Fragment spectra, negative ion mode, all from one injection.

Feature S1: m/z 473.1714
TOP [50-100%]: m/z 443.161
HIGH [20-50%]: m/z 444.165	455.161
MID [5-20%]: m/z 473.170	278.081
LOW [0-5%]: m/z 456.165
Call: Best ion formula, uncertain: C27H25N2O6-. Energy setting: 50.
Fragment ions: 443.161: C26H23N2O5- loss of CH2O | 455.161: C27H23N2O5- loss of H2O | 473.170: C27H25N2O6- (precursor)

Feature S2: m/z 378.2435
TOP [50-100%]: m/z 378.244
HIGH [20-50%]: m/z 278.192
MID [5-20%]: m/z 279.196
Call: Ion C25H32NO2-, likely [M-H]- of C25H33NO2; structure open. Energy setting: 50.
Fragment ions: 278.192: C20H24N- | 378.244: C25H32NO2- (precursor)

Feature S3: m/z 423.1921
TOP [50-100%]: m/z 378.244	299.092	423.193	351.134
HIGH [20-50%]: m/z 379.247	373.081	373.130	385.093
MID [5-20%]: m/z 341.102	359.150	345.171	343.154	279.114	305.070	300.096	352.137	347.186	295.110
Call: The ion is C24H27N2O5-. A better scan would help confirm this.
